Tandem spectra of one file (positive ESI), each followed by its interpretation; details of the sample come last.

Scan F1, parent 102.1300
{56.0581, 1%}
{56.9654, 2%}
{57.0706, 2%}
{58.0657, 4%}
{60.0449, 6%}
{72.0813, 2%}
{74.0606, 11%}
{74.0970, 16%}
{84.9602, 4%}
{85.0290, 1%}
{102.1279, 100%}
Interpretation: Likely formula C6H15N ([M+H]+, ion C6H16N+). Class: Organonitrogen compounds. RT 6.0 min.
Peak assignments: 57.0706: C4H9+ (C2H7N lost); 58.0657: C3H8N+ (C3H8 lost); 72.0813: C4H10N+ (C2H6 lost); 74.0970: C4H12N+ (C2H4 lost); 102.1279: precursor
Structure candidates for C6H15N [M+H]+, most likely first: Triethylamine, CCN(CC)CC 14%; hexylamine, CCCCCCN 9%; methanidyl(pentan-2-yl)azanium, [CH2-][NH2+]C(C)CCC 6%; other 71%

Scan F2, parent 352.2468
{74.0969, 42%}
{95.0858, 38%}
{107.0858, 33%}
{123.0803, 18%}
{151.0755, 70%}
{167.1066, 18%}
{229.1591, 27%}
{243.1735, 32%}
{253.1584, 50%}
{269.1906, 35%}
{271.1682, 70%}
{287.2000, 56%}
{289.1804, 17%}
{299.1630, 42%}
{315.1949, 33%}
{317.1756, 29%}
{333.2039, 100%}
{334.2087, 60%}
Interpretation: Tentative composition C20H34NO4+. RT 8.3 min.
Peak assignments: 95.0858: C7H11+; 107.0858: C8H11+; 123.0803: C8H11O+; 151.0755: C9H11O2+; 167.1066: C10H15O2+; 243.1735: C17H23O+; 253.1584: C18H21O+ (C2H13NO3 lost); 269.1906: C19H25O+ (CH9NO3 lost); 271.1682: C18H23O2+ (C2H11NO2 lost); 287.2000: C19H27O2+ (CH7NO2 lost); 289.1804: C18H25O3+ (C2H9NO lost)

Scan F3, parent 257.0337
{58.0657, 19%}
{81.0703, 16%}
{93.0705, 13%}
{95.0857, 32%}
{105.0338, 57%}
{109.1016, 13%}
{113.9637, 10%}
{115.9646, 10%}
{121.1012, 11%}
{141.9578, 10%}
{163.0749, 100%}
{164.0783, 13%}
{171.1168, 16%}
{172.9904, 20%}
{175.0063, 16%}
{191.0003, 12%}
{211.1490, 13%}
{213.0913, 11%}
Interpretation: By mass alone: 93.0705 C7H9+, 81.0703 C6H9+. Formula: undetermined. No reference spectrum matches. RT 8.3 min.

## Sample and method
The study covers: Bacteria, Fungi
MS platform: Q Exactive Plus
Material: building material coupon swab
Setting: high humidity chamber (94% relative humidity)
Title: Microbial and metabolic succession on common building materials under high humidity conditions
Tags: metabolomics, built environment
